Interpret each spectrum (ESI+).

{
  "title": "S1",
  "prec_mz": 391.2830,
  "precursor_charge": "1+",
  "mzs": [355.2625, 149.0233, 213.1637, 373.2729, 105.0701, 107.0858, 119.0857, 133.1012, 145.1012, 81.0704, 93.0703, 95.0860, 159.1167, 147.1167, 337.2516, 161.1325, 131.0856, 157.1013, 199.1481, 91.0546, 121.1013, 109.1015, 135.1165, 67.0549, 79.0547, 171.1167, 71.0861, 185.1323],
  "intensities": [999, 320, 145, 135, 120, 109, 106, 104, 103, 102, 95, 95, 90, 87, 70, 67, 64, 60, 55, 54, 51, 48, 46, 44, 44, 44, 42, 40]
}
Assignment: [M+H]+ of C24H38O4; probably 12-Ketolithocholic acid, CC(CCC(=O)O)C1CCC2C3CCC4CC(O)CCC4(C)C3CC(=O)C12C or a near isomer. Likely class: Steroids and steroid derivatives. Confidence 0.73. tR 2.7 min.
Possible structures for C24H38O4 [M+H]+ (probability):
12-Ketolithocholic acid, CC(CCC(=O)O)C1CCC2C3CCC4CC(O)CCC4(C)C3CC(=O)C12C (0.28)
3beta-Hydroxy-11-oxo-5beta-cholan-24-oic Acid, CC(CCC(=O)O)C1CCC2C3CCC4CC(O)CCC4(C)C3C(=O)CC12C (0.12)
3alpha,7beta-Dihydroxy-5beta-chol-22-en-24-oic Acid, CC(C=CC(=O)O)C1CCC2C3C(O)CC4CC(O)CCC4(C)C3CCC12C (0.06)
7beta-Hydroxy-12-oxo-5beta-cholan-24-oic Acid, CC(CCC(=O)O)C1CCC2C3C(O)CC4CCCCC4(C)C3CC(=O)C12C (0.05)
none of these (0.49)
Assigned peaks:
67.0549: C5H7+
71.0861: C5H11+
79.0547: C6H7+
81.0704: C6H9+
91.0546: C7H7+
93.0703: C7H9+
95.0860: C7H11+
105.0701: C8H9+
107.0858: C8H11+
109.1015: C8H13+
119.0857: C9H11+
121.1013: C9H13+
131.0856: C10H11+
133.1012: C10H13+
135.1165: C10H15+
145.1012: C11H13+
147.1167: C11H15+
149.0233: C8H5O3+
157.1013: C12H13+
159.1167: C12H15+
161.1325: C12H17+
171.1167: C13H15+
199.1481: C15H19+
213.1637: C16H21+
337.2516: C24H33O+ (loss of 3 H2O)
355.2625: C24H35O2+ (loss of 2 H2O)
373.2729: C24H37O3+ (loss of H2O)

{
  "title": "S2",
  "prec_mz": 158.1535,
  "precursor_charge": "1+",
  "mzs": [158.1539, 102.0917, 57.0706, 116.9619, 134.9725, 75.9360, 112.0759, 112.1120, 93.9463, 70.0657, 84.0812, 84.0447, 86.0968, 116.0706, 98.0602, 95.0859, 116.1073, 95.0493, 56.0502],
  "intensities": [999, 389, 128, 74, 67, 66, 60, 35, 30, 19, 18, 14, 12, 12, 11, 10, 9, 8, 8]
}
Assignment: Likely formula C9H19NO ([M+H]+, ion C9H20NO+). Confidence 0.90. tR 2.7 min.
Assigned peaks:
57.0706: C4H9+
70.0657: C4H8N+ (loss of C5H12O)
84.0812: C5H10N+ (loss of C4H10O)
102.0917: C5H12NO+ (loss of C4H8)
112.1120: C7H14N+ (loss of C2H6O)
158.1539: precursor

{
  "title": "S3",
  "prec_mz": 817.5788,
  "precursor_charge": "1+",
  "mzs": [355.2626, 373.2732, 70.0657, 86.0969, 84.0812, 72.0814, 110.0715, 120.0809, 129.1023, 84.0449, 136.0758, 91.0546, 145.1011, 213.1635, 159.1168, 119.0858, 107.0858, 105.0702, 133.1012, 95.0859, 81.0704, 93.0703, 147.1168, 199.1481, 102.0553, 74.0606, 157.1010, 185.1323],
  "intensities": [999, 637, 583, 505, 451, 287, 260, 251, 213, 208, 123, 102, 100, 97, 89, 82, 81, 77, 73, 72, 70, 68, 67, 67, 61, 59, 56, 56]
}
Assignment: Fragments with one fitting formula: 159.1168 C12H15+, 157.1010 C12H13+, 147.1168 C11H15+, 145.1011 C11H13+, 133.1012 C10H13+, 120.0809 C8H10N+, 119.0858 C9H11+, 107.0858 C8H11+, 105.0702 C8H9+, 102.0553 C4H8NO2+, 95.0859 C7H11+, 93.0703 C7H9+, 91.0546 C7H7+, 86.0969 C5H12N+, 84.0812 C5H10N+, 84.0449 C4H6NO+, 81.0704 C6H9+, 74.0606 C3H8NO+, 72.0814 C4H10N+, 70.0657 C4H8N+. Possible markers: 120.0809 (phenylalanine immonium), 86.0969 (leucine or isoleucine immonium), 84.0812 (lysine or pipecolate immonium). tR 2.7 min.

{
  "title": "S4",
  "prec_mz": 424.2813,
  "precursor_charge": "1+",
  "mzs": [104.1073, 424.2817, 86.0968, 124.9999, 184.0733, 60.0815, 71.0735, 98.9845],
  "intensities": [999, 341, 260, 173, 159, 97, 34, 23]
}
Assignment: Tentatively the lipid LPC O-12:1 (C20H42NO6P, [M+H]+). Confidence 0.63. tR 2.7 min.
Assigned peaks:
60.0815: C3H10N+
86.0968: C5H12N+
104.1073: C5H14NO+
124.9999: C2H6O4P+
184.0733: C5H15NO4P+
424.2817: precursor

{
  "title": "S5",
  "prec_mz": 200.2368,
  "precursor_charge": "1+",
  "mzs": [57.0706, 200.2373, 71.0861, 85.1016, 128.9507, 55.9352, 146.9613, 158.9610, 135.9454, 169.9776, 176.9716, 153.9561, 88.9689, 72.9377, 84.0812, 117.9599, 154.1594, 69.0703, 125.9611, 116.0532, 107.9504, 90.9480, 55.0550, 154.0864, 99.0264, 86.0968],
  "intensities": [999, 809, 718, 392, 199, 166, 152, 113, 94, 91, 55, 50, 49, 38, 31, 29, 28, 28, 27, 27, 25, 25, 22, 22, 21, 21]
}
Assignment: Composition C13H30N+; not identified further. Likely class: Organonitrogen compounds. This scan alone may not settle the call. Confidence 0.96. tR 2.7 min.
Assigned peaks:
57.0706: C4H9+
71.0861: C5H11+
85.1016: C6H13+
200.2373: precursor

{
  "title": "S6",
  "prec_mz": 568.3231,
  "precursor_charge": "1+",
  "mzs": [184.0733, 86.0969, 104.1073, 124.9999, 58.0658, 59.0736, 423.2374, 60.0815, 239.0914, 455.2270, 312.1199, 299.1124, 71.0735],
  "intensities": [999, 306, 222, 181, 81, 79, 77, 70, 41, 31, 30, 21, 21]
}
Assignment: Tentatively the lipid PC 18:1;O2 (C26H50NO10P, [M+H]+). Confidence 0.67. tR 2.8 min.
Assigned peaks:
58.0658: C3H8N+
60.0815: C3H10N+
86.0969: C5H12N+
104.1073: C5H14NO+
124.9999: C2H6O4P+
184.0733: C5H15NO4P+
239.0914: C12H15O5+
423.2374: C23H35O7+

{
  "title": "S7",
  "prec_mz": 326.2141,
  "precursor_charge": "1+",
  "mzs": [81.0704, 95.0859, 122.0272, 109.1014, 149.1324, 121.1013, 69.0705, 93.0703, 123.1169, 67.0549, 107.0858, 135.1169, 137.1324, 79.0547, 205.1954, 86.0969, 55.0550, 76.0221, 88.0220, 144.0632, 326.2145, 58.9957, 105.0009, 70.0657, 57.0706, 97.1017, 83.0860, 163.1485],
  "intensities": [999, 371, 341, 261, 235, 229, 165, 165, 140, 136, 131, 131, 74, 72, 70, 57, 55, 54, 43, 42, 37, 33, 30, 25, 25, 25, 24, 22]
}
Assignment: [M+H]+ of C18H31NO2S, probably S-farnesylcysteine, CC(C)=CCCC(C)=CCCC(C)=CCSCC(N)C(=O)O. Likely class: Prenol lipids. Confidence 0.70. tR 2.7 min.
Possible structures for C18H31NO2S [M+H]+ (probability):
S-farnesylcysteine, CC(C)=CCCC(C)=CCCC(C)=CCSCC(N)C(=O)O (0.70)
CC(C)=CCCC(C)=CCCC(C)=CCNC(CS)C(=O)O (0.08)
none of these (0.22)
Assigned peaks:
55.0550: C4H7+ from *C=C(C)C
67.0549: C5H7+
69.0705: C5H9+ from *CC=C(C)C
76.0221: C2H6NS+
79.0547: C6H7+
81.0704: C6H9+
86.0969: C5H12N+
88.0220: C3H6NS+
93.0703: C7H9+
95.0859: C7H11+
107.0858: C8H11+
109.1014: C8H13+
121.1013: C9H13+
122.0272: C3H8NO2S+
123.1169: C9H15+ from *C=C(C)CCC=C(C)C
135.1169: C10H15+
137.1324: C10H17+ from *CC=C(C)CCC=C(C)C
149.1324: C11H17+
205.1954: C15H25+ from *CC=C(C)CCC=C(C)CCC=C(C)C
326.2145: precursor

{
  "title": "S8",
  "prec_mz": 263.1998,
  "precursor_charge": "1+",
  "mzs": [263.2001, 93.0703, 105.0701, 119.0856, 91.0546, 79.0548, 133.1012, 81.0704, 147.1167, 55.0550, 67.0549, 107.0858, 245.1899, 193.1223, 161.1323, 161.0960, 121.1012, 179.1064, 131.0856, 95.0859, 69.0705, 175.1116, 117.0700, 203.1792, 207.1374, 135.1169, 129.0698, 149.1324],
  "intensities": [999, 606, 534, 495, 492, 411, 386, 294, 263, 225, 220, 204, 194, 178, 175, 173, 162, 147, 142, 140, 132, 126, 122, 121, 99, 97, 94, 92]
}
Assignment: Tentatively the lipid FA 17:3;O (C17H28O3, [M+H-H2O]+). Confidence 0.69. tR 2.8 min.
Assigned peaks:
55.0550: C4H7+
67.0549: C5H7+
69.0705: C5H9+
79.0548: C6H7+
81.0704: C6H9+
91.0546: C7H7+
93.0703: C7H9+
95.0859: C7H11+
105.0701: C8H9+
107.0858: C8H11+
117.0700: C9H9+
119.0856: C9H11+
121.1012: C9H13+
129.0698: C10H9+
131.0856: C10H11+
133.1012: C10H13+
135.1169: C10H15+
147.1167: C11H15+
149.1324: C11H17+
161.0960: C11H13O+
161.1323: C12H17+
175.1116: C12H15O+ (loss of C5H12O)
179.1064: C11H15O2+ (loss of C6H12)
193.1223: C12H17O2+ (loss of C5H10)
203.1792: C15H23+ (loss of C2H4O2)
207.1374: C13H19O2+ (loss of C4H8)
245.1899: C17H25O+ (loss of H2O)
263.2001: precursor

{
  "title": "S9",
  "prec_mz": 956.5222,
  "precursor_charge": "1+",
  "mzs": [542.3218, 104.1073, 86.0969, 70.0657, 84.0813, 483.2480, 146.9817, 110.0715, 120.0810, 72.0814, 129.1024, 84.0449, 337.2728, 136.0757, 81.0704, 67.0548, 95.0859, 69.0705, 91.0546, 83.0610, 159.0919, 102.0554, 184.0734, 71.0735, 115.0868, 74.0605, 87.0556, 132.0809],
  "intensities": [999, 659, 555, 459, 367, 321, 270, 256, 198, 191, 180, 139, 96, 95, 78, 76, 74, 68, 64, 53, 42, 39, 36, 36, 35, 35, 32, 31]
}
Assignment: Fragments with one fitting formula: 120.0810 C8H10N+, 110.0715 C5H8N3+, 104.1073 C5H14NO+, 95.0859 C7H11+, 91.0546 C7H7+, 86.0969 C5H12N+, 84.0813 C5H10N+, 84.0449 C4H6NO+, 83.0610 C4H7N2+, 81.0704 C6H9+, 72.0814 C4H10N+, 70.0657 C4H8N+, 69.0705 C5H9+, 67.0548 C5H7+. Possible markers: 120.0810 (phenylalanine immonium), 110.0715 (histidine immonium), 104.1073 (choline). tR 2.9 min.

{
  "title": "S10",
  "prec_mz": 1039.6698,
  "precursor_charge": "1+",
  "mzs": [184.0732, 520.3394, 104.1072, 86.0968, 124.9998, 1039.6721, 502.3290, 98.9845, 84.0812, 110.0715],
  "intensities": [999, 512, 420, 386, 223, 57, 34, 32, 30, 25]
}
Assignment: Best ion formula, uncertain: C52H101N2O14P2+. Confidence 0.80. tR 2.9 min.
Assigned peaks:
86.0968: C5H12N+
104.1072: C5H14NO+
124.9998: C2H6O4P+
184.0732: C5H15NO4P+
1039.6721: precursor

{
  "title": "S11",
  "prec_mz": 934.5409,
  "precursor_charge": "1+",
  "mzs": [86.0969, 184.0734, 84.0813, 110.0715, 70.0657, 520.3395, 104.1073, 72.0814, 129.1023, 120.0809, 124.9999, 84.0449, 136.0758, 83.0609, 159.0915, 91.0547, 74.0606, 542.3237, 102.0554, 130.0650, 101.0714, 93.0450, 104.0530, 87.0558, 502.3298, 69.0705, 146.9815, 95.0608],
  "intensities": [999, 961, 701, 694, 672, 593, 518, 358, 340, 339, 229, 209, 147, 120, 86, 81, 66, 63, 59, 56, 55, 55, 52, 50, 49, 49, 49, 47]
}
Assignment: Fragments with one fitting formula: 159.0915 C10H11N2+, 130.0650 C9H8N+, 120.0809 C8H10N+, 104.1073 C5H14NO+, 102.0554 C4H8NO2+, 101.0714 C4H9N2O+, 93.0450 C5H5N2+, 91.0547 C7H7+, 87.0558 C3H7N2O+, 86.0969 C5H12N+, 84.0813 C5H10N+, 84.0449 C4H6NO+, 83.0609 C4H7N2+, 74.0606 C3H8NO+, 72.0814 C4H10N+, 70.0657 C4H8N+. Possible markers: 120.0809 (phenylalanine immonium), 104.1073 (choline), 84.0813 (lysine or pipecolate immonium). tR 2.9 min.

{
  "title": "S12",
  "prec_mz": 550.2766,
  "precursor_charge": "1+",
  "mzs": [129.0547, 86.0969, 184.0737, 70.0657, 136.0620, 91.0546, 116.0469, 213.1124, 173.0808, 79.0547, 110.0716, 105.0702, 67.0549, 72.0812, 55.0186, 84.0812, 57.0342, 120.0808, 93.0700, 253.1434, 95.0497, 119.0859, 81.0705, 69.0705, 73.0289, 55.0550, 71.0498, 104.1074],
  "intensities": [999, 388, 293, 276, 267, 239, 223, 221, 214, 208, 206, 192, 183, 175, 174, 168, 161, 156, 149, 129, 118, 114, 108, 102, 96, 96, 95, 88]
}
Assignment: Fragments with one fitting formula: 120.0808 C8H10N+, 119.0859 C9H11+, 105.0702 C8H9+, 104.1074 C5H14NO+, 95.0497 C6H7O+, 93.0700 C7H9+, 91.0546 C7H7+, 86.0969 C5H12N+, 84.0812 C5H10N+, 81.0705 C6H9+, 79.0547 C6H7+, 73.0289 C3H5O2+, 72.0812 C4H10N+, 71.0498 C4H7O+, 70.0657 C4H8N+, 69.0705 C5H9+, 67.0549 C5H7+, 57.0342 C3H5O+, 55.0550 C4H7+, 55.0186 C3H3O+. Possible markers: 120.0808 (phenylalanine immonium), 91.0546 (benzyl or tropylium), 84.0812 (lysine or pipecolate immonium). tR 2.8 min.

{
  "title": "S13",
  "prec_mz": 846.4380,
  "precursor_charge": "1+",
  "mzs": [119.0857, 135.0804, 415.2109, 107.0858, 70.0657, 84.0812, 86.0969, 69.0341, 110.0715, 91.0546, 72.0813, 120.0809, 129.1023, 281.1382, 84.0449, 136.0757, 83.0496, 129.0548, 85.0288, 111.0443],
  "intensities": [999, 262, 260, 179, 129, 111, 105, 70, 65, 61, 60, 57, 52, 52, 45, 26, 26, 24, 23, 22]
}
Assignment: Best ion formula, uncertain: C48H64NO12+. Another ion of the same compound would help confirm this. Confidence 0.71. tR 2.8 min.
Assigned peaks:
69.0341: C4H5O+
70.0657: C4H8N+
72.0813: C4H10N+
84.0449: C4H6NO+
84.0812: C5H10N+
86.0969: C5H12N+
91.0546: C7H7+
107.0858: C8H11+
119.0857: C9H11+
120.0809: C8H10N+
135.0804: C9H11O+
281.1382: C15H21O5+
415.2109: C24H31O6+

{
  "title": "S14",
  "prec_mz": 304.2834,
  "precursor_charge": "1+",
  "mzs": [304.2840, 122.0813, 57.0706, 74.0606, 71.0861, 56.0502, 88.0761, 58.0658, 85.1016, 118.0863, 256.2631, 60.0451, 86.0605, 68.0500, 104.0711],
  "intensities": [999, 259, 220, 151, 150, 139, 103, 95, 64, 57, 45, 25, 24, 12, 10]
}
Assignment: Likely formula C17H37NO3 ([M+H]+, ion C17H38NO3+). Likely class: Organonitrogen compounds. Confidence 0.83. tR 2.7 min.
Possible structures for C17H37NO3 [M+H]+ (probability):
N,N-bis(2-hydroxyethyl)tridecan-1-amine oxide, CCCCCCCCCCCCC[N+]([O-])(CCO)CCO (0.49)
none of these (0.51)
Assigned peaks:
56.0502: C3H6N+
57.0706: C4H9+
58.0658: C3H8N+
60.0451: C2H6NO+
68.0500: C4H6N+
71.0861: C5H11+
74.0606: C3H8NO+
85.1016: C6H13+
86.0605: C4H8NO+
88.0761: C4H10NO+
118.0863: C5H12NO2+
122.0813: C4H12NO3+
256.2631: C16H34NO+ (loss of CH4O2)
304.2840: precursor

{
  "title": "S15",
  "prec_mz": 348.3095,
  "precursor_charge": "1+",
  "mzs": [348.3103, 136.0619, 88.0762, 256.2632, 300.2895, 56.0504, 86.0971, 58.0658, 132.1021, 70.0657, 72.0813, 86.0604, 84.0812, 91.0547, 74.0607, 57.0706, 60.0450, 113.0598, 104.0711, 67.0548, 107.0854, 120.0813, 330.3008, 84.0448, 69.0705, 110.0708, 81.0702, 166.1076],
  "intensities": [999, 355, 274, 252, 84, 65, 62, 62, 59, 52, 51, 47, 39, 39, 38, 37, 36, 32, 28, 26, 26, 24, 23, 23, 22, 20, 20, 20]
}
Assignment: Best ion formula, uncertain: C19H42NO4+. This scan alone may not settle the call. Confidence 0.85. tR 2.7 min.
Assigned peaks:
56.0504: C3H6N+
57.0706: C4H9+
58.0658: C3H8N+
60.0450: C2H6NO+
67.0548: C5H7+
69.0705: C5H9+
70.0657: C4H8N+
72.0813: C4H10N+
74.0607: C3H8NO+
81.0702: C6H9+
84.0448: C4H6NO+
84.0812: C5H10N+
86.0604: C4H8NO+
86.0971: C5H12N+
88.0762: C4H10NO+
91.0547: C7H7+
104.0711: C4H10NO2+
107.0854: C8H11+
113.0598: C6H9O2+
120.0813: C8H10N+
132.1021: C6H14NO2+
166.1076: C6H16NO4+
256.2632: C16H34NO+ (loss of C3H8O3)
300.2895: C18H38NO2+ (loss of CH4O2)
330.3008: C19H40NO3+ (loss of H2O)
348.3103: precursor

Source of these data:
Source: Golden Syrian hamster
Acquired on: Q Exactive Plus
Treatment: no antibiotics
Material: gut
Method: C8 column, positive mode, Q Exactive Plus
Health: infected with Leishmania donovani
Dataset: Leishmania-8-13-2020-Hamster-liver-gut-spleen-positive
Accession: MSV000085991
